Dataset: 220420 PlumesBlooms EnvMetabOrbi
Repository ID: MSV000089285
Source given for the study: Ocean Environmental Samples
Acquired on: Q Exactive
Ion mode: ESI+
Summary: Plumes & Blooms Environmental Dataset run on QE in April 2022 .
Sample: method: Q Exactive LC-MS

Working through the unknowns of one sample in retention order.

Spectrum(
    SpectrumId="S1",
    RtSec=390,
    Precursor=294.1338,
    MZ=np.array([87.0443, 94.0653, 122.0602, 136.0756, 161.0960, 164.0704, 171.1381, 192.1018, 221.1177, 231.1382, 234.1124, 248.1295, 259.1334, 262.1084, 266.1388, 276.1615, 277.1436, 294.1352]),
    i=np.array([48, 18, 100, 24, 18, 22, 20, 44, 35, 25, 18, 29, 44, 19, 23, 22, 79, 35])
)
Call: Ion C15H20NO5+, likely [M+H]+ of C15H19NO5; structure open. This scan alone may not settle the call.
Fragment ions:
- m/z 87.0443 C4H7O2+
- m/z 94.0653 C6H8N+
- m/z 122.0602 C7H8NO+ (loss of C8H12O4)
- m/z 136.0756 C8H10NO+ (loss of C7H10O4)
- m/z 161.0960 C11H13O+ (loss of C4H7NO4)
- m/z 164.0704 C9H10NO2+ (loss of C6H10O3)
- m/z 192.1018 C11H14NO2+ (loss of C4H6O3)
- m/z 221.1177 C13H17O3+ (loss of C2H3NO2)
- m/z 234.1124 C13H16NO3+ (loss of C2H4O2)
- m/z 262.1084 C14H16NO4+ (loss of CH4O)
- m/z 266.1388 C14H20NO4+ (loss of CO)
- m/z 294.1352 precursor

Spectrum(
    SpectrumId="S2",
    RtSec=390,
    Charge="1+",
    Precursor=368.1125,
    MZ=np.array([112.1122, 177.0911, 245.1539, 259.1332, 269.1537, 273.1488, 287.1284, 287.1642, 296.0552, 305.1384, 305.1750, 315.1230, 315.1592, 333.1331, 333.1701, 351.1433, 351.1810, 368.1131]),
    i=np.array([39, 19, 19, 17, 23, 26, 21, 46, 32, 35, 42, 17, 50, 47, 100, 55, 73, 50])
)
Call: By mass alone: 112.1122 C7H14N+.

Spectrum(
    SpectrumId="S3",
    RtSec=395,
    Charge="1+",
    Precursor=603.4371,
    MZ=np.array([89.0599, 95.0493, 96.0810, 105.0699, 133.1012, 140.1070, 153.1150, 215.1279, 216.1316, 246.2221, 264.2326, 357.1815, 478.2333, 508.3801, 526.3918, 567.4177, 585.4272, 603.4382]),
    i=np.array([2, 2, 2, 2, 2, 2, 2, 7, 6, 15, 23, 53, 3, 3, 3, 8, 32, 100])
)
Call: Composition C35H59N2O6+; not identified further.
Fragment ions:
- m/z 96.0810 C6H10N+
- m/z 140.1070 C8H14NO+
- m/z 215.1279 C11H19O4+
- m/z 246.2221 C17H28N+
- m/z 264.2326 C17H30NO+
- m/z 508.3801 C33H50NO3+ (loss of C2H9NO3)
- m/z 567.4177 C35H55N2O4+ (loss of 2 H2O)
- m/z 585.4272 C35H57N2O5+ (loss of H2O)
- m/z 603.4382 precursor
